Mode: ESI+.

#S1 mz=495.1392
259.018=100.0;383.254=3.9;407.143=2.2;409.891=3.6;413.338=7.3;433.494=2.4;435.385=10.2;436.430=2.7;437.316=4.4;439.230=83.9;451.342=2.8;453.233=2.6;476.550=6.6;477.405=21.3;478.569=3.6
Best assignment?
Tentative composition C23H25ClN4NaO5+. Another ion of the same compound would help confirm this. Observed at 83.2 min.

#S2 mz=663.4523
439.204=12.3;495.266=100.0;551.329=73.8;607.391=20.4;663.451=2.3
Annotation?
[M+H]+ of C42H63O4P; best candidate, uncertain: Tris(2,4-di-tert-butylphenyl)phosphate, CC(C)(C)c1ccc(OP(=O)(Oc2ccc(C(C)(C)C)cc2C(C)(C)C)Oc2ccc(C(C)(C)C)cc2C(C)(C)C)c(C(C)(C)C)c1. Observed at 83.4 min.
Possible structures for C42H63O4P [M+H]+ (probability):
  Tris(2,4-di-tert-butylphenyl)phosphate, CC(C)(C)c1ccc(OP(=O)(Oc2ccc(C(C)(C)C)cc2C(C)(C)C)Oc2ccc(C(C)(C)C)cc2C(C)(C)C)c(C(C)(C)C)c1 54%
  tris(3,5-ditert-butylphenyl) phosphate, CC(C)(C)c1cc(OP(=O)(Oc2cc(C(C)(C)C)cc(C(C)(C)C)c2)Oc2cc(C(C)(C)C)cc(C(C)(C)C)c2)cc(C(C)(C)C)c1 4%
  other 42%
Peak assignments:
  663.451 C42H64O4P+ precursor
  607.391 C38H56O4P+ (C4H8 lost)
  551.329 C34H48O4P+ (C8H16 lost)
  495.266 C30H40O4P+ (C12H24 lost)
  439.204 C26H32O4P+

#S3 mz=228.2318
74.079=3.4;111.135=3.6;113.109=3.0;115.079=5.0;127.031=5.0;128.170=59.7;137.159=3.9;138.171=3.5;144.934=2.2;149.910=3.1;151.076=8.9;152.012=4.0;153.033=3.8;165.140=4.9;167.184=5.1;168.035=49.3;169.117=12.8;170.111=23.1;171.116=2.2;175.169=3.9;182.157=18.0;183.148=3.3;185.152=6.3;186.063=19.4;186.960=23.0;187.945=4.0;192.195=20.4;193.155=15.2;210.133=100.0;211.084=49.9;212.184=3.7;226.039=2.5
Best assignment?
Tentative composition C14H30NO+. A better scan would help confirm this. Much of the strong signal is not assigned to this ion. Observed at 83.4 min.

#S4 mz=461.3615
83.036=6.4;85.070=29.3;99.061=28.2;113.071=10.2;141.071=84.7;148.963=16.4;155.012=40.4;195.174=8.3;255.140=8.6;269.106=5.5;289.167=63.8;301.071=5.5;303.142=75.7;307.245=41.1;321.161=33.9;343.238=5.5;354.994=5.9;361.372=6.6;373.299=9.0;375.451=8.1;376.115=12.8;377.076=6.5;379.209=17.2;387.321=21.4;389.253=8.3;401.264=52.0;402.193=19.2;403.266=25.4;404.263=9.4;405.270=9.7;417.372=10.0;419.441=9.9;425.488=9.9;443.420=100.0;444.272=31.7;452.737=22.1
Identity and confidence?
Tentative composition C29H49O4+. A better scan would help confirm this. Much of the strong signal is not assigned to this ion. Observed at 83.5 min.

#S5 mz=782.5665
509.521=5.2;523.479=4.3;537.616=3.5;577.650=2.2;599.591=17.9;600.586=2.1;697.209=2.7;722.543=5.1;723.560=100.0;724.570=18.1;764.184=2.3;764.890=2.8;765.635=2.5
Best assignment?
The ion is C42H82NNaO8P+. A better scan would help confirm this. Observed at 83.5 min.

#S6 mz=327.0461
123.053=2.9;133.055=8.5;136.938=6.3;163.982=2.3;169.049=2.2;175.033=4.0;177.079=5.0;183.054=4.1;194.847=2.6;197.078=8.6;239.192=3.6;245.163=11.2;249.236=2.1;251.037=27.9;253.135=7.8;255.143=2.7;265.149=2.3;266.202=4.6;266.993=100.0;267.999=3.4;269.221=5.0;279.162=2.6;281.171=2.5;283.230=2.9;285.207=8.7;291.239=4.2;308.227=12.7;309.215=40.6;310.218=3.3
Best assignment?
Tentative composition C13H15N2O4S2+. A better scan would help confirm this. Much of the strong signal is not assigned to this ion. Observed at 83.6 min.

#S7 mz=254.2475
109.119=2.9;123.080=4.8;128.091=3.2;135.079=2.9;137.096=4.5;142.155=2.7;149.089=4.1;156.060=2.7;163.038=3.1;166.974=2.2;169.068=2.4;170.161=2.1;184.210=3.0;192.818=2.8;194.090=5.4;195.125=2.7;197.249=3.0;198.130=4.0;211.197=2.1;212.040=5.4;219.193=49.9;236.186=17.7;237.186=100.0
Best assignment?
The ion is C16H32NO+. A better scan would help confirm this. Much of the strong signal is not assigned to this ion. Observed at 83.6 min.

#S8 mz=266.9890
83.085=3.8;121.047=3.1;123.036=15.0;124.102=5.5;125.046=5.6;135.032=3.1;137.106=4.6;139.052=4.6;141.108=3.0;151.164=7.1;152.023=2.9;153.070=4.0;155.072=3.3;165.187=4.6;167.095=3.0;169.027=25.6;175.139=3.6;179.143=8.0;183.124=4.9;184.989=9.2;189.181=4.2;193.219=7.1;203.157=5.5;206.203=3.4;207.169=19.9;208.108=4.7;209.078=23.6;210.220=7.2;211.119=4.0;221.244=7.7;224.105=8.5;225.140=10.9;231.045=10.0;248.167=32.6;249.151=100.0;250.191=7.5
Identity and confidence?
Likely inorganic or metal-containing ion. A better scan would help confirm this. Observed at 83.9 min.

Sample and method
Species: Homo sapiens
Acquired on: LTQ Orbitrap Velos
Preparation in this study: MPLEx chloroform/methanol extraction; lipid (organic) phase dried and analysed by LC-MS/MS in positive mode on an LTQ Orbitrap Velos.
Sample: time: 12 hours; treatment: mock infection; method: lipidomics, positive mode; material: Calu-3 2B4 cells
Title: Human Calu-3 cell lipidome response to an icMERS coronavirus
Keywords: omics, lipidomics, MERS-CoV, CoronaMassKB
